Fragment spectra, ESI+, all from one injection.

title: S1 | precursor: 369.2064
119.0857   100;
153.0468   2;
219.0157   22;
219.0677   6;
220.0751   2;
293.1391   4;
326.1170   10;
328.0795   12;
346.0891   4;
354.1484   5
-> Tentative composition C23H29O4+. This scan alone may not settle the call. Estimated probability 0.70. tR 5.7 min.
Peaks: 119.0857 C9H11+

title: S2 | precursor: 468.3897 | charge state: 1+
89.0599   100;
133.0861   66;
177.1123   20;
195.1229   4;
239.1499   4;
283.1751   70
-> Likely formula C24H50O7 ([M+NH4]+, ion C24H54NO7+). Class: Organooxygen compounds. Estimated probability 0.84. tR 5.7 min.
Peaks: 239.1499 C10H23O6+ | 283.1751 C12H27O7+
Chance of each structure for C24H50O7 [M+NH4]+: Hexaethylene glycol monododecyl ether, CCCCCCCCCCCCOCCOCCOCCOCCOCCOCCO (0.38) | CCCCCCCCCCC(C)OCCOCCOCCOCCOCCOCCO (in silico) (0.05) | none of these (0.57)

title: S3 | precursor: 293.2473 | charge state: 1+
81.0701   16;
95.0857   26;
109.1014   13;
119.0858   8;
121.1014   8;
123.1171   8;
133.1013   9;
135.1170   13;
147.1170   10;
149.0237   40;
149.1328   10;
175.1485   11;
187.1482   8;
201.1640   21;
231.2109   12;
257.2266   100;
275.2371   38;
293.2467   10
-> Likely formula C19H32O2 ([M+H]+, ion C19H33O2+). Estimated probability 0.87. tR 5.7 min.
Peaks: 81.0701 C6H9+ | 95.0857 C7H11+ | 109.1014 C8H13+ | 119.0858 C9H11+ | 121.1014 C9H13+ | 123.1171 C9H15+ | 133.1013 C10H13+ | 135.1170 C10H15+ | 147.1170 C11H15+ | 149.1328 C11H17+ | 175.1485 C13H19+ | 231.2109 C17H27+ | 257.2266 C19H29+ | 275.2371 C19H31O+ | 293.2467 precursor

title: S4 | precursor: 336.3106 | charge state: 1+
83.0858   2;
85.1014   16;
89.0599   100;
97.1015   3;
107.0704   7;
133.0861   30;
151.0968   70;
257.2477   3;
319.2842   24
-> [M+NH4]+ of C18H38O4; probably Triethylene Glycol Monododecyl Ether, CCCCCCCCCCCCOCCOCCOCCO or a near isomer. Class: Organooxygen compounds. Estimated probability 0.72. tR 5.8 min.
Peaks: 85.1014 C6H13+ | 107.0704 C4H11O3+ | 151.0968 C6H15O4+ | 319.2842 C18H39O4+
Chance of each structure for C18H38O4 [M+NH4]+: Triethylene Glycol Monododecyl Ether, CCCCCCCCCCCCOCCOCCOCCO (0.72) | 2-[2-[2-(10-methylundecoxy)ethoxy]ethoxy]ethanol, CC(C)CCCCCCCCCOCCOCCOCCO (0.06) | 2-[2-[2-(3-methylundecoxy)ethoxy]ethoxy]ethanol, CCCCCCCCC(C)CCOCCOCCOCCO (0.05) | 2-[2-[2-(9-methylundecoxy)ethoxy]ethoxy]ethanol, CCC(C)CCCCCCCCOCCOCCOCCO (0.04) | 2-[2-[2-(5-methylundecoxy)ethoxy]ethoxy]ethanol, CCCCCCC(C)CCCCOCCOCCOCCO (0.03) | none of these (0.10)

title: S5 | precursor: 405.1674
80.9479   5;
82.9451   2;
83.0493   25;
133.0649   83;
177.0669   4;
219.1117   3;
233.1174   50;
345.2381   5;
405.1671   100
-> Tentative composition C23H26NaO5+. This scan alone may not settle the call. Estimated probability 0.69. tR 5.6 min.
Peaks: 83.0493 C5H7O+ | 133.0649 C9H9O+ | 233.1174 C14H17O3+ | 405.1671 precursor
Chance of each structure for C23H26O5 [M+Na]+: COc1ccc(C2CC(=O)c3c(OC)cc(OC)c(CC=C(C)C)c3O2)cc1 (0.13) | none of these (0.87)

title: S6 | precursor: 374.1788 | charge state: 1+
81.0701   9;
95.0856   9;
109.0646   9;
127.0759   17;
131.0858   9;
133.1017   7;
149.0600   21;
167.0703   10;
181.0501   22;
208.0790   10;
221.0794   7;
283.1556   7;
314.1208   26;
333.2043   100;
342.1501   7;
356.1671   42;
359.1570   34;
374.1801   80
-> Ion formula C21H28NO3S+; adduct and structure open. This scan alone may not settle the call. Estimated probability 0.95. tR 5.8 min.
Peaks: 81.0701 C6H9+ | 95.0856 C7H11+ | 109.0646 C7H9O+ | 127.0759 C7H11O2+ | 131.0858 C10H11+ | 133.1017 C10H13+ | 149.0600 C9H9O2+ | 167.0703 C9H11O3+ | 208.0790 C11H14NOS+ | 314.1208 C18H20NO2S+ | 356.1671 C21H26NO2S+ | 359.1570 C20H25NO3S+• | 374.1801 precursor

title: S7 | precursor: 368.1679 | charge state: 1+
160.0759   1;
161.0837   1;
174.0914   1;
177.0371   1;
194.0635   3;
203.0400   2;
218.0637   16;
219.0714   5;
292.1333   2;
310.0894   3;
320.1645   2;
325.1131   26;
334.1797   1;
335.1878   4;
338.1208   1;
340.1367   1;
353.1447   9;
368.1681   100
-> Likely formula C22H25NO2S ([M+H]+, ion C22H26NO2S+). Estimated probability 0.81. tR 5.6 min.
Peaks: 160.0759 C10H10NO+ | 194.0635 C10H12NOS+ | 218.0637 C12H12NOS+ | 219.0714 C12H13NOS+• | 292.1333 C19H18NO2+ | 310.0894 C18H16NO2S+ | 320.1645 C21H22NO2+ | 325.1131 C19H19NO2S+• | 335.1878 C22H25NO2+• | 338.1208 C20H20NO2S+ | 353.1447 C21H23NO2S+• | 368.1681 precursor

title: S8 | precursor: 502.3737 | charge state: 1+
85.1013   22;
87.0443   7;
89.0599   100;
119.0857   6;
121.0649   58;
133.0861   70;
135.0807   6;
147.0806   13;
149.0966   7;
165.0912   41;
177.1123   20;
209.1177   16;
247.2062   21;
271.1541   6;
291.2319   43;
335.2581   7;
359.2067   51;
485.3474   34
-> Tentatively CCCCCCCCCc1ccc(OCCOCCOCCOCCOCCOCCO)cc1 or a related isomer (C27H48O7, [M+NH4]+). Class: Benzene and substituted derivatives. Estimated probability 0.51. tR 5.6 min.
Peaks: 85.1013 C6H13+ | 87.0443 C4H7O2+ | 119.0857 C9H11+ | 121.0649 C8H9O+ | 135.0807 C9H11O+ | 147.0806 C10H11O+ | 149.0966 C10H13O+ | 165.0912 C10H13O2+ | 209.1177 C12H17O3+ | 247.2062 C17H27O+ | 271.1541 C14H23O5+ | 359.2067 C18H31O7+ | 485.3474 C27H49O7+
Chance of each structure for C27H48O7 [M+NH4]+: CCCCCCC(C)(C)c1ccc(OCCOCCOCCOCCOCCOCCO)cc1 (0.21) | CCCCCCCCCc1ccc(OCCOCCOCCOCCOCCOCCO)cc1 (0.14) | none of these (0.65)

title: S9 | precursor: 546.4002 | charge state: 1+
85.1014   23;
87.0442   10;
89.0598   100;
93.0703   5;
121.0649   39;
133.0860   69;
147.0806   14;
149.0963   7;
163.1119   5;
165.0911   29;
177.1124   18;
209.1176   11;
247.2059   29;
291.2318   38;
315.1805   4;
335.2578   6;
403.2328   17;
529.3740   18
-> Tentatively CCCCCCCCCc1ccc(OCCOCCOCCOCCOCCOCCOCCO)cc1 or a related isomer (C29H52O8, [M+NH4]+). Class: Benzene and substituted derivatives. Estimated probability 0.52. tR 5.6 min.
Peaks: 85.1014 C6H13+ | 87.0442 C4H7O2+ | 93.0703 C7H9+ | 121.0649 C8H9O+ | 147.0806 C10H11O+ | 149.0963 C10H13O+ | 163.1119 C11H15O+ | 165.0911 C10H13O2+ | 209.1176 C12H17O3+ | 247.2059 C17H27O+ | 291.2318 C19H31O2+ | 403.2328 C20H35O8+ | 529.3740 C29H53O8+
Chance of each structure for C29H52O8 [M+NH4]+: CCCCCCCCCc1ccc(OCCOCCOCCOCCOCCOCCOCCO)cc1 (0.22) | CCCCCCC(C)(C)c1ccc(OCCOCCOCCOCCOCCOCCOCCO)cc1 (0.18) | none of these (0.60)

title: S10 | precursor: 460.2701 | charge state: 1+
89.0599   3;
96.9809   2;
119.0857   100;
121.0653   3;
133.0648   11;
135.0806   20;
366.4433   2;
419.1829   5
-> Tentative composition C26H38NO6+. This scan alone may not settle the call. Estimated probability 0.79. tR 5.6 min.
Peaks: 119.0857 C9H11+ | 133.0648 C9H9O+ | 135.0806 C9H11O+

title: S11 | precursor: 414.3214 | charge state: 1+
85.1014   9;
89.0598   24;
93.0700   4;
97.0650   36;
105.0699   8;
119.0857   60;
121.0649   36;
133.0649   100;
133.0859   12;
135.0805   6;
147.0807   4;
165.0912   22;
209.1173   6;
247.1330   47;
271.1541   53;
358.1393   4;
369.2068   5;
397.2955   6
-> Likely formula C23H40O5 ([M+NH4]+, ion C23H44NO5+). Class: Phenol ethers. Estimated probability 0.99. tR 5.6 min.
Peaks: 85.1014 C6H13+ | 93.0700 C7H9+ | 97.0650 C6H9O+ | 105.0699 C8H9+ | 119.0857 C9H11+ | 121.0649 C8H9O+ | 133.0649 C9H9O+ | 135.0805 C9H11O+ | 165.0912 C10H13O2+ | 209.1173 C12H17O3+ | 271.1541 C14H23O5+ | 397.2955 C23H41O5+
Chance of each structure for C23H40O5 [M+NH4]+: nonoxynol 4, CCCCCCCCCc1ccc(OCCOCCOCCOCCO)cc1 (0.28) | CCCCCCC(C)(C)c1ccc(OCCOCCOCCOCCO)cc1 (0.24) | none of these (0.48)

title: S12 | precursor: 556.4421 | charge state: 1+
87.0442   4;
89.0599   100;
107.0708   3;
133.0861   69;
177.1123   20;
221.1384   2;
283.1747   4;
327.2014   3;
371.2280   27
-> [M+NH4]+ of C28H58O9; probably Octaethylene glycol monododecyl ether, CCCCCCCCCCCCOCCOCCOCCOCCOCCOCCOCCOCCO or a near isomer. Class: Organooxygen compounds. Estimated probability 0.75. tR 5.7 min.
Peaks: 87.0442 C4H7O2+ | 89.0599 C4H9O2+ | 133.0861 C6H13O3+ | 177.1123 C8H17O4+ | 371.2280 C16H35O9+
Chance of each structure for C28H58O9 [M+NH4]+: Octaethylene glycol monododecyl ether, CCCCCCCCCCCCOCCOCCOCCOCCOCCOCCOCCOCCO (0.75) | none of these (0.25)

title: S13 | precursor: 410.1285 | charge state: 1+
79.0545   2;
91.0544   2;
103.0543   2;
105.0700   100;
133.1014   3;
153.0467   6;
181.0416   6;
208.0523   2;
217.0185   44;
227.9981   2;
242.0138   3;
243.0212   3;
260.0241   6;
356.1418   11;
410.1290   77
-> Likely formula C21H25Cl2NO3 ([M+H]+, ion C21H26Cl2NO3+). Estimated probability 0.87. tR 5.7 min.
Peaks: 105.0700 C8H9+ | 153.0467 C9H10Cl+ | 181.0416 C10H10ClO+ | 217.0185 C10H11Cl2O+ | 260.0241 C11H12Cl2NO2+ | 356.1418 C21H23ClNO2+ | 410.1290 precursor

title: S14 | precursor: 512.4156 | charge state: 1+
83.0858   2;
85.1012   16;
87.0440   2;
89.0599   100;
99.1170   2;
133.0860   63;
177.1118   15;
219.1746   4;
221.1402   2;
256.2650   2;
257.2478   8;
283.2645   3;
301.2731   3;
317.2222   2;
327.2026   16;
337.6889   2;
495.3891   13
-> Tentatively Dodecylheptaglycol, CCCCCCCCCCCCOCCOCCOCCOCCOCCOCCOCCO or a related isomer (C26H54O8, [M+NH4]+). Class: Organooxygen compounds. Estimated probability 0.70. tR 5.8 min.
Peaks: 85.1012 C6H13+ | 89.0599 C4H9O2+ | 133.0860 C6H13O3+ | 177.1118 C8H17O4+ | 257.2478 C16H33O2+ | 327.2026 C14H31O8+ | 495.3891 C26H55O8+
Chance of each structure for C26H54O8 [M+NH4]+: Dodecylheptaglycol, CCCCCCCCCCCCOCCOCCOCCOCCOCCOCCOCCO (0.70) | none of these (0.30)

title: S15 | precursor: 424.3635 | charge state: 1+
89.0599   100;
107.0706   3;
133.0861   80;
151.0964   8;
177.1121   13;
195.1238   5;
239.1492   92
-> [M+NH4]+ of C22H46O6; probably Laureth-5, CCCCCCCCCCCCOCCOCCOCCOCCOCCO or a near isomer. Class: Organooxygen compounds. Estimated probability 0.78. tR 5.7 min.
Peaks: 151.0964 C6H15O4+ | 195.1238 C8H19O5+ | 239.1492 C10H23O6+
Chance of each structure for C22H46O6 [M+NH4]+: Laureth-5, CCCCCCCCCCCCOCCOCCOCCOCCOCCO (0.49) | CCCCCCCCCCC(C)OCCOCCOCCOCCOCCO (0.17) | CCCCCCCCCC(CC)OCCOCCOCCOCCOCCO (0.09) | CCCCCCCC(CCCC)OCCOCCOCCOCCOCCO (0.04) | none of these (0.21)

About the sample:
Source: Homo sapiens
Mass spectrometer: Q Exactive
Method: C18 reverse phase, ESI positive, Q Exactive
Material: tooth powder
Extract: methanol-water (1:1)
Clinical group: no disease reported
Study: phase2 1000 teeth
